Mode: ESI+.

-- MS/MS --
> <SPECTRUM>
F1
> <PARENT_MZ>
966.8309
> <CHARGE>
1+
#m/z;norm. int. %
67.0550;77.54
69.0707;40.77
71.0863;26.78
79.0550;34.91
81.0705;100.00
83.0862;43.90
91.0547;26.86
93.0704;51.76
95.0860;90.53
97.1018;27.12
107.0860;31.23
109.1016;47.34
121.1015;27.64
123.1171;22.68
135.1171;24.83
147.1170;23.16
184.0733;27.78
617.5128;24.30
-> Small ions: 109.1016 C8H13+, 95.0860 C7H11+, 93.0704 C7H9+, 81.0705 C6H9+, 67.0550 C5H7+. No formula scored well. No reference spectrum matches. Retention 11.2 min.

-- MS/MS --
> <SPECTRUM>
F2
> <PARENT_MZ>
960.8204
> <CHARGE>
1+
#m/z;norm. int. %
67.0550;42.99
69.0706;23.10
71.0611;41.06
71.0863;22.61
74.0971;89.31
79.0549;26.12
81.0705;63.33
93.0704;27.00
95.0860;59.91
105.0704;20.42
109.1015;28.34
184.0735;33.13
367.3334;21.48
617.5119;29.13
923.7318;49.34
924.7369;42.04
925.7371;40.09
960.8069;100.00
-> Small ions: 95.0860 C7H11+, 81.0705 C6H9+, 74.0971 C4H12N+, 71.0611 C3H7N2+, 67.0550 C5H7+. No formula scored well. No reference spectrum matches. Retention 11.5 min.

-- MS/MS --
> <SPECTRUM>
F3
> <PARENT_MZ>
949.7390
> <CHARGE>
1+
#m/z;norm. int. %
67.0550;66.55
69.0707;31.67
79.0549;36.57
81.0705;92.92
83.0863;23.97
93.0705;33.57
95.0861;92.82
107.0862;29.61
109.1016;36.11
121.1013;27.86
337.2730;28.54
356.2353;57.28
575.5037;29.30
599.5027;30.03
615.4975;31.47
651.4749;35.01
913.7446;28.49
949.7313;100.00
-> Small ions: 109.1016 C8H13+, 95.0861 C7H11+, 81.0705 C6H9+, 79.0549 C6H7+, 67.0550 C5H7+. No formula scored well. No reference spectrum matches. Retention 11.5 min.

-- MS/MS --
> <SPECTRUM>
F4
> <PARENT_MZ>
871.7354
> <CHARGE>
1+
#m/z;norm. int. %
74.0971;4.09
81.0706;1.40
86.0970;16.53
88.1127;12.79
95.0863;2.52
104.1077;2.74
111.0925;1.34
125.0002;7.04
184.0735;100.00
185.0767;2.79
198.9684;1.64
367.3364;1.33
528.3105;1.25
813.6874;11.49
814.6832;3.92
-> Small ions: 88.1127 C5H14N+, 86.0970 C5H12N+. No formula scored well. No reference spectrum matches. Retention 10.9 min.

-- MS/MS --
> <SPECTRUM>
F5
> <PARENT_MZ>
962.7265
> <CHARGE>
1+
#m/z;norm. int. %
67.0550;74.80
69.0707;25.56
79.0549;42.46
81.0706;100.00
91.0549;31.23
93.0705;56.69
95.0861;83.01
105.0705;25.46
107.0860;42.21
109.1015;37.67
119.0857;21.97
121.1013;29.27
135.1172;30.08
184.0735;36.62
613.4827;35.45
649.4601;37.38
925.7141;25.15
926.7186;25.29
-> Small ions: 95.0861 C7H11+, 93.0705 C7H9+, 81.0706 C6H9+, 79.0549 C6H7+, 67.0550 C5H7+. No formula scored well. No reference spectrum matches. Retention 10.6 min.

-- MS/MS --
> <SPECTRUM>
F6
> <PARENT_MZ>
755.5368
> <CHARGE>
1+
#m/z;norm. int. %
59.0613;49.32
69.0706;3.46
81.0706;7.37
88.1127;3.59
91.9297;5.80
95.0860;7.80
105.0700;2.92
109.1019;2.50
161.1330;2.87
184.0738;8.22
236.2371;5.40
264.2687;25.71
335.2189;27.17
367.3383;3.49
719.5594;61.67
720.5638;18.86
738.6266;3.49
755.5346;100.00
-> Mass differences fit HCl to 719.5594. Small ions: 95.0860 C7H11+, 88.1127 C5H14N+, 81.0706 C6H9+, 69.0706 C5H9+, 59.0613 C2H7N2+. No formula scored well. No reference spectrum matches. Retention 10.6 min.

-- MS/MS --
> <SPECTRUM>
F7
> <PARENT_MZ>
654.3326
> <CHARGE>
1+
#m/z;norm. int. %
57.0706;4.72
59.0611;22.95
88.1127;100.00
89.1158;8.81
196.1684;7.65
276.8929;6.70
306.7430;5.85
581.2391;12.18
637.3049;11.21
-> Small ions: 88.1127 C5H14N+, 59.0611 C2H7N2+. No formula scored well. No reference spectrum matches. Retention 10.8 min.

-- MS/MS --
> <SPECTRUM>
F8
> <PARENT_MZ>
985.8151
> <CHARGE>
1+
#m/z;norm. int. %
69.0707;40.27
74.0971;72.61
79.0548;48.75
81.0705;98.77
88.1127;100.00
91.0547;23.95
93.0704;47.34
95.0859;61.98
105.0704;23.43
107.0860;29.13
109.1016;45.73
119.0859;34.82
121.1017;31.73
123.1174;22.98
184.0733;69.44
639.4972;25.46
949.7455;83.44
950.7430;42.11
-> Small ions: 95.0859 C7H11+, 88.1127 C5H14N+, 81.0705 C6H9+, 79.0548 C6H7+, 74.0971 C4H12N+. No formula scored well. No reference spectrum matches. Retention 11.5 min.

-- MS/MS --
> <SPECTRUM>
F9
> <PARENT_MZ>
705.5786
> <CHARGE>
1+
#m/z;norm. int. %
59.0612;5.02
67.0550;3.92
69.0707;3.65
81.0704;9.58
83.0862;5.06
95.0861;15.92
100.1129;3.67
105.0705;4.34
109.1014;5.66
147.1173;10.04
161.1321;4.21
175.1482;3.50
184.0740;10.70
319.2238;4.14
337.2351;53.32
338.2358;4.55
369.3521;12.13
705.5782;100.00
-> Likely formula C45H78O4 ([M+Na]+, ion C45H78NaO4+). Class: Steroids and steroid derivatives. Retention 11.0 min.

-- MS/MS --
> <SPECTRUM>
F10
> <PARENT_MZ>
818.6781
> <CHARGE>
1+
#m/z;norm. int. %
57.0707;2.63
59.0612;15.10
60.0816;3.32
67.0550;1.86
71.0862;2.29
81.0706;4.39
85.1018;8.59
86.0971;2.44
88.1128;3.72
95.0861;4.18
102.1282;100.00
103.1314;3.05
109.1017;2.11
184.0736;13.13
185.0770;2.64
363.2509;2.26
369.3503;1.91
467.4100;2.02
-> Small ions: 102.1282 C6H16N+, 85.1018 C6H13+, 59.0612 C2H7N2+. No formula scored well. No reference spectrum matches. Retention 11.1 min.

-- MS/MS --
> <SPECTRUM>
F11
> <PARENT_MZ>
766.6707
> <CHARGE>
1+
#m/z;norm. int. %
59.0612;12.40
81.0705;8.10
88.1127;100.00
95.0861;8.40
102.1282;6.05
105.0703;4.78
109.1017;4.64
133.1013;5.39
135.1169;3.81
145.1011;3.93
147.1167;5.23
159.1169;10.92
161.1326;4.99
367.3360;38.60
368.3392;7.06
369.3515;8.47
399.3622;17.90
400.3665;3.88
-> Small ions: 159.1169 C12H15+, 95.0861 C7H11+, 88.1127 C5H14N+, 81.0705 C6H9+, 59.0612 C2H7N2+. No formula scored well. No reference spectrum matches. Retention 11.1 min.

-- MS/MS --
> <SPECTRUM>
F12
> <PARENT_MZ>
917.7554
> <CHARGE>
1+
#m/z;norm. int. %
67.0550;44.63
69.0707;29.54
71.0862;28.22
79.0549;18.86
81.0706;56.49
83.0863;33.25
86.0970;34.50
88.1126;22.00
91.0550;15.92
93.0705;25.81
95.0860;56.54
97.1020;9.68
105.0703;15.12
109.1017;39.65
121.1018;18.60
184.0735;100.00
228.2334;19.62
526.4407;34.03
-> Small ions: 109.1017 C8H13+, 95.0860 C7H11+, 86.0970 C5H12N+, 81.0706 C6H9+, 67.0550 C5H7+. No formula scored well. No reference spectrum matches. Retention 10.9 min.

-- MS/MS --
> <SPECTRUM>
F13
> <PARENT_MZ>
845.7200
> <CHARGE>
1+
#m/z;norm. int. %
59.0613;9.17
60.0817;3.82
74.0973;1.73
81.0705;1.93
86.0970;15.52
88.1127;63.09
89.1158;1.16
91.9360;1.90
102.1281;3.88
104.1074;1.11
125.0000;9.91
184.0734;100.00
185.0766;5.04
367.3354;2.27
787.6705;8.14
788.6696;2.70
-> Small ions: 88.1127 C5H14N+, 86.0970 C5H12N+, 59.0613 C2H7N2+. No formula scored well. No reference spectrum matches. Retention 10.9 min.

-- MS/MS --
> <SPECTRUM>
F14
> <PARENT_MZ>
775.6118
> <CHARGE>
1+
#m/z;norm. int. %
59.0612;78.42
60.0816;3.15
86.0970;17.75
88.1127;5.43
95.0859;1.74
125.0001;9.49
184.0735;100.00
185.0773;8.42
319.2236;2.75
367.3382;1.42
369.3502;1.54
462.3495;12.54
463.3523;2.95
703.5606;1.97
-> Small ions: 88.1127 C5H14N+, 86.0970 C5H12N+, 59.0612 C2H7N2+. No formula scored well. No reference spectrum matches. Retention 10.8 min.

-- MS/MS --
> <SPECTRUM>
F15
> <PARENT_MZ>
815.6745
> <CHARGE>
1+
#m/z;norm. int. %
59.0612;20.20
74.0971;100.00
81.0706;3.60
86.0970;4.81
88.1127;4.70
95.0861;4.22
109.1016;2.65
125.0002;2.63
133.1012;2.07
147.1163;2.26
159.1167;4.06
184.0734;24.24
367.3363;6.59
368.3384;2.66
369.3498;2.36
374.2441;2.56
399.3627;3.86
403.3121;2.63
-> Small ions: 74.0971 C4H12N+, 59.0612 C2H7N2+. No formula scored well. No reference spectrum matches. Retention 11.5 min.

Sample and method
Source: Homo sapiens
Study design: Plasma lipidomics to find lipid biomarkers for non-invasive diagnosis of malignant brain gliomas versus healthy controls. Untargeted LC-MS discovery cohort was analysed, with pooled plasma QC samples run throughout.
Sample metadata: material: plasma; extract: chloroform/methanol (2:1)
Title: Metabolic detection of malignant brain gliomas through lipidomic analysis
